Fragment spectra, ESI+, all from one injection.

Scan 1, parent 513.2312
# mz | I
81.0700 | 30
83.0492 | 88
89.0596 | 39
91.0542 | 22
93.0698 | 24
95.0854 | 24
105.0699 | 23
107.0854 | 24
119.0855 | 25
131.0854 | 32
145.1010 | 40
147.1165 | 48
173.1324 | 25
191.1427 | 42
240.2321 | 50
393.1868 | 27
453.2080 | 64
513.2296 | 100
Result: Likely formula C23H38O11 ([M+Na]+, ion C23H38NaO11+). Another ion of the same compound would help confirm this. (p = 0.75). Retention time: 278 s.
Peak formulas, by exact mass: m/z 513.2296 C23H38NaO11+ precursor; m/z 453.2080 C21H34NaO9+; m/z 393.1868 C19H30NaO7+; m/z 191.1427 C13H19O+; m/z 173.1324 C13H17+; m/z 147.1165 C11H15+; m/z 145.1010 C11H13+; m/z 131.0854 C10H11+; m/z 119.0855 C9H11+; m/z 107.0854 C8H11+; m/z 105.0699 C8H9+; m/z 95.0854 C7H11+; m/z 93.0698 C7H9+; m/z 91.0542 C7H7+; m/z 89.0596 C4H9O2+; m/z 83.0492 C5H7O+; m/z 81.0700 C6H9+

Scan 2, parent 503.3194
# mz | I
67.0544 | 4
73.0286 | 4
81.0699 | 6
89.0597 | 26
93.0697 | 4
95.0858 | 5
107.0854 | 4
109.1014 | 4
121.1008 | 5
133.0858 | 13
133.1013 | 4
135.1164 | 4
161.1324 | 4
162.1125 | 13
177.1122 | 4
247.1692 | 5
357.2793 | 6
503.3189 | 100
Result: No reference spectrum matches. No formula scored well. Low-mass fragments fit 162.1125 C7H16NO3+, 161.1324 C12H17+, 135.1164 C10H15+, 121.1008 C9H13+, 109.1014 C8H13+, 107.0854 C8H11+, 95.0858 C7H11+, 93.0697 C7H9+, 89.0597 C4H9O2+, 81.0699 C6H9+, 73.0286 C3H5O2+, 67.0544 C5H7+. Often a marker: 89.0597 (polyethylene glycol unit); isomers are possible. Retention time: 279 s.

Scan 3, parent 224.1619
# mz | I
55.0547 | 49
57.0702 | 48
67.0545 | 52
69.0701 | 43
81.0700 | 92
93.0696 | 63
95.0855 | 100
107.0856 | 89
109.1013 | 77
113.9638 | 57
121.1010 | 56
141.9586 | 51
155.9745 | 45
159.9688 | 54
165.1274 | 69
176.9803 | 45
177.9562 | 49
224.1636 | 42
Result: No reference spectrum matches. No formula scored well. Low-mass fragments fit 69.0701 C5H9+, 57.0702 C4H9+, 55.0547 C4H7+. Retention time: 279 s.

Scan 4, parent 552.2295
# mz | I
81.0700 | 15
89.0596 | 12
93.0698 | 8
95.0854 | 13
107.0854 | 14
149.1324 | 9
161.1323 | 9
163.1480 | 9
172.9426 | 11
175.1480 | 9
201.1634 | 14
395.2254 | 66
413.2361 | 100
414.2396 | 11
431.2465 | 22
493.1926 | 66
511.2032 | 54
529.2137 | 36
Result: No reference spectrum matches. Tentative formulas, best first: C28H39KN3O4S+ (score 0.48, explains 93%). Low-mass fragments fit 163.1480 C12H19+, 161.1323 C12H17+, 149.1324 C11H17+, 107.0854 C8H11+, 95.0854 C7H11+, 93.0698 C7H9+, 89.0596 C4H9O2+, 81.0700 C6H9+. Retention time: 279 s.

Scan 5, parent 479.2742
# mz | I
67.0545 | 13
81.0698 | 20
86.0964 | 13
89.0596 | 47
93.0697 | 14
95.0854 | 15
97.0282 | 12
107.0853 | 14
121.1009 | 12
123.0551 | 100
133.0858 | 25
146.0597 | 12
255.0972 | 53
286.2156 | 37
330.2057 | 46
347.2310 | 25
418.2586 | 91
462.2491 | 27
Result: Tentative composition C25H39N2O7+. (p = 0.88). Retention time: 282 s.
Peak formulas, by exact mass: m/z 462.2491 C25H36NO7+; m/z 418.2586 C24H36NO5+; m/z 347.2310 C20H31N2O3+; m/z 330.2057 C20H28NO3+; m/z 286.2156 C19H28NO+; m/z 255.0972 C11H15N2O5+; m/z 146.0597 C9H8NO+; m/z 123.0551 C6H7N2O+; m/z 121.1009 C9H13+; m/z 107.0853 C8H11+; m/z 97.0282 C5H5O2+; m/z 95.0854 C7H11+; m/z 93.0697 C7H9+; m/z 86.0964 C5H12N+; m/z 81.0698 C6H9+; m/z 67.0545 C5H7+

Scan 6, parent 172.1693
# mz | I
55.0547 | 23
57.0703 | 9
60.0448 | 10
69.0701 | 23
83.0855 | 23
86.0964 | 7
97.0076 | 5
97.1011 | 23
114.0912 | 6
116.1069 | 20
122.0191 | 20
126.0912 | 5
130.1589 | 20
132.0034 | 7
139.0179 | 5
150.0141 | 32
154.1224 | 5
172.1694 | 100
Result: Likely formula C10H21NO ([M+H]+, ion C10H22NO+). (p = 0.99). Retention time: 282 s.
Peak formulas, by exact mass: m/z 172.1694 C10H22NO+ precursor; m/z 130.1589 C8H20N+; m/z 116.1069 C6H14NO+; m/z 114.0912 C6H12NO+; m/z 97.1011 C7H13+; m/z 86.0964 C5H12N+; m/z 83.0855 C6H11+; m/z 69.0701 C5H9+; m/z 60.0448 C2H6NO+; m/z 57.0703 C4H9+; m/z 55.0547 C4H7+

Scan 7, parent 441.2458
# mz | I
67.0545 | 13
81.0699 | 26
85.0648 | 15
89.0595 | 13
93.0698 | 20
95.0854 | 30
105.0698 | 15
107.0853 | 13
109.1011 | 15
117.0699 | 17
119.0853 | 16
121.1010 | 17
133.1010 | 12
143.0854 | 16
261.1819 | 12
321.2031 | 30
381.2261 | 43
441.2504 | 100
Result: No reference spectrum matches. No formula scored well. Precursor loses C2H4O2 to 381.2261, C6H12O6 to 261.1819. Low-mass fragments fit 143.0854 C11H11+, 121.1010 C9H13+, 119.0853 C9H11+, 117.0699 C9H9+, 109.1011 C8H13+, 107.0853 C8H11+, 105.0698 C8H9+, 95.0854 C7H11+, 93.0698 C7H9+, 89.0595 C4H9O2+, 85.0648 C5H9O+, 81.0699 C6H9+, 67.0545 C5H7+. Often a marker: 89.0595 (polyethylene glycol unit); isomers are possible. Retention time: 282 s.

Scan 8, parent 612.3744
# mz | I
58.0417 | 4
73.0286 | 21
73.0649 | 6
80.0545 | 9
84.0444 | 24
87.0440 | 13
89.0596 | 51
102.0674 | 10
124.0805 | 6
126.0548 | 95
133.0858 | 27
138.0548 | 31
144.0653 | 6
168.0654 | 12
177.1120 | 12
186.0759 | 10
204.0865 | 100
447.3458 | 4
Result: Likely formula C32H53NO10 ([M+H]+, ion C32H54NO10+). Class: Steroids and steroid derivatives. This scan alone may not settle the call. (p = 0.87). Retention time: 283 s.
Peak formulas, by exact mass: m/z 447.3458 C28H47O4+; m/z 204.0865 C8H14NO5+; m/z 186.0759 C8H12NO4+; m/z 177.1120 C8H17O4+; m/z 168.0654 C8H10NO3+; m/z 144.0653 C6H10NO3+; m/z 138.0548 C7H8NO2+; m/z 126.0548 C6H8NO2+; m/z 89.0596 C4H9O2+; m/z 87.0440 C4H7O2+; m/z 84.0444 C4H6NO+; m/z 73.0649 C4H9O+; m/z 73.0286 C3H5O2+
Structure candidates for C32H53NO10 [M+H]+, most likely first: CC(=O)NC1C(OC2CCC3(C)C(C2)C(O)C(O)C2C4CCC(C(C)CCC(=O)O)C4(C)CCC23)OC(CO)C(O)C1O 14%; CC(=O)NC1C(OC2CCC3(C)C(C2)CC(O)C2C3CC(O)C3(C)C(C(C)CCC(=O)O)CCC23)OC(CO)C(O)C1O 9%; CC(=O)NC1C(OC2C(O)C3C4CCC(C(C)CCC(=O)O)C4(C)CCC3C3(C)CCC(O)CC23)OC(CO)C(O)C1O (in silico) 5%; other 72%

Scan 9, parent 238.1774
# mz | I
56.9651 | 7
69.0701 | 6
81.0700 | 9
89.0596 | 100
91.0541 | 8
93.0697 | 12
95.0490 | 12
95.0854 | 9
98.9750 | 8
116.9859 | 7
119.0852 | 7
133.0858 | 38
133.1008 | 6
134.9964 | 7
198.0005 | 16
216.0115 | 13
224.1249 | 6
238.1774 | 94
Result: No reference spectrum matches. No formula scored well. Low-mass fragments fit 89.0596 C4H9O2+, 69.0701 C5H9+. Often a marker: 89.0596 (polyethylene glycol unit); isomers are possible. Retention time: 283 s.

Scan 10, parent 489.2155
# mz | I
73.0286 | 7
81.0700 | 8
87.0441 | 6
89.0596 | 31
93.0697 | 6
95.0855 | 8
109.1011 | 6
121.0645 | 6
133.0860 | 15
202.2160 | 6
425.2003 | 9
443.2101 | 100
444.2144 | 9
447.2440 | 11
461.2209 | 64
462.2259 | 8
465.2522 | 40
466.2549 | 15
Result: Tentative composition C24H33N4O5S+. (p = 0.66). Retention time: 284 s.
Peak formulas, by exact mass: m/z 461.2209 C23H33N4O4S+; m/z 443.2101 C23H31N4O3S+; m/z 425.2003 C23H29N4O2S+; m/z 121.0645 C8H9O+; m/z 109.1011 C8H13+; m/z 95.0855 C7H11+; m/z 93.0697 C7H9+; m/z 87.0441 C4H7O2+; m/z 81.0700 C6H9+; m/z 73.0286 C3H5O2+

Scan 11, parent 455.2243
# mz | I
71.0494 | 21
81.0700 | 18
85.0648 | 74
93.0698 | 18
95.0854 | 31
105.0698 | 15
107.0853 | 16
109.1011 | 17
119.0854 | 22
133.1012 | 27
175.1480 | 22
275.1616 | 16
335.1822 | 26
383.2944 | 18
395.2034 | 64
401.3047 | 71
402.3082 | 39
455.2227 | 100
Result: Likely formula C21H36O9 ([M+Na]+, ion C21H36NaO9+). (p = 0.77). Retention time: 284 s.
Peak formulas, by exact mass: m/z 455.2227 C21H36NaO9+ precursor; m/z 395.2034 C19H32NaO7+; m/z 335.1822 C17H28NaO5+; m/z 275.1616 C15H24NaO3+; m/z 175.1480 C13H19+; m/z 119.0854 C9H11+; m/z 109.1011 C8H13+; m/z 107.0853 C8H11+; m/z 105.0698 C8H9+; m/z 95.0854 C7H11+; m/z 93.0698 C7H9+; m/z 85.0648 C5H9O+; m/z 81.0700 C6H9+; m/z 71.0494 C4H7O+

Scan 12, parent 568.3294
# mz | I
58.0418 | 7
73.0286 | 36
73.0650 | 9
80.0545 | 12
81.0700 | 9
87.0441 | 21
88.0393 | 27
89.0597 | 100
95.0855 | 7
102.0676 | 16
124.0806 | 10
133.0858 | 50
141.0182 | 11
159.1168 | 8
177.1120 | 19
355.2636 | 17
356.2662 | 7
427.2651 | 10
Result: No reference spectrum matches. Tentative formulas, best first: C30H50NO7S+ (score 0.33, explains 88%). Low-mass fragments fit 159.1168 C12H15+, 95.0855 C7H11+, 89.0597 C4H9O2+, 88.0393 C3H6NO2+, 87.0441 C4H7O2+, 81.0700 C6H9+, 73.0650 C4H9O+, 73.0286 C3H5O2+. Often a marker: 89.0597 (polyethylene glycol unit); isomers are possible. Retention time: 285 s.

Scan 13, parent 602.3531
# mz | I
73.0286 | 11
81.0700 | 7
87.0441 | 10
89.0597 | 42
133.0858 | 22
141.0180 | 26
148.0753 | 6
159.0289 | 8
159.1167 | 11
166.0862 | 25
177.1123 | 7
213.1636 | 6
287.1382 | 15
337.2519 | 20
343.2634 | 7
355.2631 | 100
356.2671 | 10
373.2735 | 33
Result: The ion is C30H52NO11+. Class: Steroids and steroid derivatives. (p = 0.99). Retention time: 286 s.
Peak formulas, by exact mass: m/z 373.2735 C24H37O3+; m/z 343.2634 C23H35O2+; m/z 213.1636 C16H21+; m/z 177.1123 C8H17O4+; m/z 166.0862 C9H12NO2+; m/z 159.1167 C12H15+; m/z 159.0289 C6H7O5+; m/z 141.0180 C6H5O4+; m/z 89.0597 C4H9O2+; m/z 87.0441 C4H7O2+; m/z 81.0700 C6H9+; m/z 73.0286 C3H5O2+

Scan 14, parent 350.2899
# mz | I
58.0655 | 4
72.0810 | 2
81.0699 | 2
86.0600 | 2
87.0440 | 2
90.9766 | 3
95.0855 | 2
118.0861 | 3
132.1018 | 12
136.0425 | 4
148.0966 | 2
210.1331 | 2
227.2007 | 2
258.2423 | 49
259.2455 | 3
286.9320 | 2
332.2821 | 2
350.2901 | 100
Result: Likely formula C18H40NO5 ([M]+, ion C18H40NO5+). (p = 0.81). Retention time: 286 s.
Peak formulas, by exact mass: m/z 350.2901 C18H40NO5+ precursor; m/z 258.2423 C15H32NO2+; m/z 210.1331 C8H20NO5+; m/z 132.1018 C6H14NO2+; m/z 118.0861 C5H12NO2+; m/z 72.0810 C4H10N+; m/z 58.0655 C3H8N+
Structure candidates for C18H40NO5 [M]+, most likely first: CCCCCCCCCC[N+](CCO)(CC(O)CO)CC(O)CO (in silico) 18%; other 82%

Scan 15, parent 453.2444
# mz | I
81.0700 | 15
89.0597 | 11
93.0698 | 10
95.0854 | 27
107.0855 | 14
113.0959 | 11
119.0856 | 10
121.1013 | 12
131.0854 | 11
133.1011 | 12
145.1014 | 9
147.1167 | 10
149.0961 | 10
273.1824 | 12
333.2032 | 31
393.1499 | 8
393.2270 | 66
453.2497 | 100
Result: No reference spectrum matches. No formula scored well. Precursor loses C6H12O6 to 273.1824. Low-mass fragments fit 149.0961 C10H13O+, 147.1167 C11H15+, 145.1014 C11H13+, 131.0854 C10H11+, 121.1013 C9H13+, 119.0856 C9H11+, 107.0855 C8H11+, 95.0854 C7H11+, 93.0698 C7H9+, 89.0597 C4H9O2+, 81.0700 C6H9+. Often a marker: 89.0597 (polyethylene glycol unit); isomers are possible. Retention time: 287 s.

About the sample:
Sample origin: Homo sapiens
Mass spectrometer: Q Exactive
Study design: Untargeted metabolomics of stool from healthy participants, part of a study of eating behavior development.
Clinical group: healthy
Material: stool
Method: C18 RP-UHPLC, Q Exactive, positive mode
Extract: ethanol-water (9:1)
Dataset: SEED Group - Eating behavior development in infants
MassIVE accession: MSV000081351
